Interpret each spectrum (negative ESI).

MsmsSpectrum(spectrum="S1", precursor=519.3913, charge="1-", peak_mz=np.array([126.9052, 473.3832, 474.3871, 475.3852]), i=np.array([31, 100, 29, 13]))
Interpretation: Ion formula probably C28H55O8-. This scan alone may not settle the call. Estimated probability 0.87. tR 568 s.
Assigned peaks: m/z 473.3832 C27H53O6- (CH2O2 lost)

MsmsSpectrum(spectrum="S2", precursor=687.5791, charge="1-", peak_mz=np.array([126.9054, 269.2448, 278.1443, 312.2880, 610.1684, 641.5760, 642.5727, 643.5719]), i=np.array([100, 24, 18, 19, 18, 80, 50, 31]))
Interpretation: Ion formula probably C40H79O8-. This scan alone may not settle the call. Some main peaks are unassigned, so the spectrum may be mixed. tR 568 s.

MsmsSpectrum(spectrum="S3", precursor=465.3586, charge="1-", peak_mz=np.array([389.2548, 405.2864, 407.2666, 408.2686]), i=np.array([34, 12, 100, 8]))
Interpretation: Ion formula probably C28H49O5-. Another ion of the same compound would help confirm this. Some main peaks are unassigned, so the spectrum may be mixed. tR 571 s.

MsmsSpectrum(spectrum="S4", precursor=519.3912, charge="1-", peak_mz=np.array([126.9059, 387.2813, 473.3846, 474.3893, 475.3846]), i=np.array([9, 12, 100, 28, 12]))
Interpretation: Composition C28H55O8-; not identified further. This scan alone may not settle the call. Estimated probability 0.91. tR 571 s.
Assigned peaks: m/z 473.3846 C27H53O6- (CH2O2 lost)

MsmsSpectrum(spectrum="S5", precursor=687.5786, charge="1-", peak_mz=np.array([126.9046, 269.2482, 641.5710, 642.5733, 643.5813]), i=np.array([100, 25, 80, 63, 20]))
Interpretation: Ion formula probably C40H79O8-. This scan alone may not settle the call. Some main peaks are unassigned, so the spectrum may be mixed. tR 572 s.

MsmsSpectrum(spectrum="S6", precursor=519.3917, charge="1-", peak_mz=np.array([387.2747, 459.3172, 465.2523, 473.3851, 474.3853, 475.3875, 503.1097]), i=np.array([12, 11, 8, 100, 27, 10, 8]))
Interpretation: Composition C28H55O8-; not identified further. This scan alone may not settle the call. Estimated probability 0.95. tR 573 s.
Assigned peaks: m/z 473.3851 C27H53O6- (CH2O2 lost); m/z 387.2747 C21H39O6-

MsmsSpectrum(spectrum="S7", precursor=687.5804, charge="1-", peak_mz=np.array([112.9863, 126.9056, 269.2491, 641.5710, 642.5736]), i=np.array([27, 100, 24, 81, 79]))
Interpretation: Ion formula probably C40H79O8-. This scan alone may not settle the call. Some main peaks are unassigned, so the spectrum may be mixed. tR 573 s.

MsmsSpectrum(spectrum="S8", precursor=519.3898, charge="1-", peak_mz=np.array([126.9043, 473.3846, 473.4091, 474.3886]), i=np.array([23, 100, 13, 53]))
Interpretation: Composition C28H55O8-; not identified further. This scan alone may not settle the call. Estimated probability 0.93. tR 575 s.
Assigned peaks: m/z 473.3846 C27H53O6- (CH2O2 lost)

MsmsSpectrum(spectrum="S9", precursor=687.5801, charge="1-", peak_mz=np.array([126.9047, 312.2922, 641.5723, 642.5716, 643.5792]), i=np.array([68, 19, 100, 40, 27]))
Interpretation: Ion formula probably C40H79O8-. This scan alone may not settle the call. Some main peaks are unassigned, so the spectrum may be mixed. tR 575 s.

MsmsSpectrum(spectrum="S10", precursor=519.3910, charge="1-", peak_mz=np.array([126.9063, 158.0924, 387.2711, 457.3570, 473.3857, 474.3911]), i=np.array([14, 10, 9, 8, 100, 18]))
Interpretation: Ion formula probably C28H55O8-. Estimated probability 0.72. tR 577 s.
Assigned peaks: m/z 473.3857 C27H53O6- (CH2O2 lost)

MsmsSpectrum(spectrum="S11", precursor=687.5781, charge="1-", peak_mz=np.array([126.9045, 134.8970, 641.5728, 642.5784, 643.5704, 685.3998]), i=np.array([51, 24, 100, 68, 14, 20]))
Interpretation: Reads as inorganic or metal-containing ion. Estimated probability 0.80. tR 577 s.

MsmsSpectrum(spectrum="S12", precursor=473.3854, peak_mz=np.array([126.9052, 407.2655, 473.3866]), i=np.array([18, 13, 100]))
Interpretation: Ion formula probably C27H53O6-. Another ion of the same compound would help confirm this. tR 578 s.

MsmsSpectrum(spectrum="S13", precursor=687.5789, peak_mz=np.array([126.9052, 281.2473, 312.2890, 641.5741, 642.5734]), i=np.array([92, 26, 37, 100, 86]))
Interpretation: Ion formula probably C40H79O8-. This scan alone may not settle the call. Some main peaks are unassigned, so the spectrum may be mixed. tR 578 s.

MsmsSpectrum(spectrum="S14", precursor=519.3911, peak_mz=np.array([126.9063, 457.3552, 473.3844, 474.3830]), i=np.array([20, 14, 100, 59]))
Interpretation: Ion formula probably C28H55O8-. Estimated probability 0.60. tR 579 s.
Assigned peaks: m/z 473.3844 C27H53O6- (CH2O2 lost); m/z 457.3552 C26H49O6- (C2H6O2 lost)

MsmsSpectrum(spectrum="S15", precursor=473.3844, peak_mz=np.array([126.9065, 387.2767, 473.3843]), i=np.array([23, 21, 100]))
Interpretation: Ion formula probably C27H53O6-. Another ion of the same compound would help confirm this. tR 580 s.

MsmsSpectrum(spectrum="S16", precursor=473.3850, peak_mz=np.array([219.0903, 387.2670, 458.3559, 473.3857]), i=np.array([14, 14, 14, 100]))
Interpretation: Ion formula probably C27H53O6-. Another ion of the same compound would help confirm this. tR 582 s.

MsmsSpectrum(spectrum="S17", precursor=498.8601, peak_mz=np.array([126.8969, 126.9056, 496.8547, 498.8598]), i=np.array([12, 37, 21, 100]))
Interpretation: Reads as inorganic or metal-containing ion. This scan alone may not settle the call. Estimated probability 0.78. tR 584 s.

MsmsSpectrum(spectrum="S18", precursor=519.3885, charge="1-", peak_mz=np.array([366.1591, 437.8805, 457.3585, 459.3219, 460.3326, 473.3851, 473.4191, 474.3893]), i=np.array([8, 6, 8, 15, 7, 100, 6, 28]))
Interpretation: Composition C28H55O8-; not identified further. This scan alone may not settle the call. Estimated probability 0.95. tR 584 s.
Assigned peaks: m/z 473.3851 C27H53O6- (CH2O2 lost)

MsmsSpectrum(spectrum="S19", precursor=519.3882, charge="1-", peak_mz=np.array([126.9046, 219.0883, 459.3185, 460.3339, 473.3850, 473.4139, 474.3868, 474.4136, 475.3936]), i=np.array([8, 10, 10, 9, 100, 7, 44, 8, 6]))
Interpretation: Composition C28H55O8-; not identified further. This scan alone may not settle the call. Estimated probability 0.95. tR 586 s.
Assigned peaks: m/z 473.3850 C27H53O6- (CH2O2 lost); m/z 219.0883 C9H15O6-

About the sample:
Organism: Asparagopsis taxiformis
Mass spectrometer: Bruker timsTOF
Preparation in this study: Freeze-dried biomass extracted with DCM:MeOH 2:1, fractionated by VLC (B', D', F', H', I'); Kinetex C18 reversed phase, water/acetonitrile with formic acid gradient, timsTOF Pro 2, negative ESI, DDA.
Material: gametophyte thalli
Time: Winter
Sampling year: 2022
Run details: site: Shikmona; chromatography: Reversed phase; Phenomenex Kinetex C18 (50 x 2.1mm,1.7um)
Study: Seasonal Signatures in Asparagopsis taxiformis (Rhodophyta) Holobiont: Linking Epiphytic Microbial Communities, Metabolite Profiles, and Bioactivity
